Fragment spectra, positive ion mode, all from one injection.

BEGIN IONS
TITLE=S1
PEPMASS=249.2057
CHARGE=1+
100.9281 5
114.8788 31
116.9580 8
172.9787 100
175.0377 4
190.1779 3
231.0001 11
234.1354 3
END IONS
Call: Likely inorganic or metal-containing ion. This scan alone may not settle the call. Retention time: 72.5 min. Collision energy 35.

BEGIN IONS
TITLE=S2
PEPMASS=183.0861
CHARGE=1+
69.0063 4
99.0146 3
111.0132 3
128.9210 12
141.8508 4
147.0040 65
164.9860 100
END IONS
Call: Ion formula probably C6H15O6+. Much of the strong signal is not assigned to this ion. Retention time: 67.9 min. Collision energy 35.

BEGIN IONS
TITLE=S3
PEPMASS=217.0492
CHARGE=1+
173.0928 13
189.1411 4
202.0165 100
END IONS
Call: Ion formula probably C12H9O4+. This scan alone may not settle the call. Much of the strong signal is not assigned to this ion. Retention time: 71.6 min. Collision energy 35.

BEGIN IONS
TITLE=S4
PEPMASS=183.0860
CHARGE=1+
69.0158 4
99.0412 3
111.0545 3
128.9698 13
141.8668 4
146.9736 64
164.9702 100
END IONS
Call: Ion formula probably C6H15O6+. This scan alone may not settle the call. Much of the strong signal is not assigned to this ion. Retention time: 70.7 min. Collision energy 35.

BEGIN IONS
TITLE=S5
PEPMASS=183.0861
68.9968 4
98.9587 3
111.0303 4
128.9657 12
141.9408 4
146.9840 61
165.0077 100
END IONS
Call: Ion formula probably C6H15O6+. This scan alone may not settle the call. Much of the strong signal is not assigned to this ion. Retention time: 68.5 min. Collision energy 35.

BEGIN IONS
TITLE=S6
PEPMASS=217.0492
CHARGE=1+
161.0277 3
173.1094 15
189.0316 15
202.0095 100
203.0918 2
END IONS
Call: Ion formula probably C12H9O4+. This scan alone may not settle the call. Much of the strong signal is not assigned to this ion. Retention time: 71.3 min. Collision energy 35.

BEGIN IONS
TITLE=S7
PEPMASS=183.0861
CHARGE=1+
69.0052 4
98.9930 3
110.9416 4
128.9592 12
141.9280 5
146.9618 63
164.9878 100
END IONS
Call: Ion formula probably C6H15O6+. This scan alone may not settle the call. Much of the strong signal is not assigned to this ion. Retention time: 73.7 min. Collision energy 35.

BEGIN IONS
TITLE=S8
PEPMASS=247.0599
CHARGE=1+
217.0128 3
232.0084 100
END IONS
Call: Ion formula probably C13H11O5+. Much of the strong signal is not assigned to this ion. Retention time: 71.0 min. Collision energy 35.

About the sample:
Listed for the study as a whole: Petroselinum crispum, blank sample
Instrument: LTQ-FT (Thermo Fisher Scientific)
This injection: tissue: root; cultivar: Paramount; treatment: cultivation shelf grown, 34S labeled; organism: Petroselinum crispum
Project: LC-MS analysis of parsley
Repository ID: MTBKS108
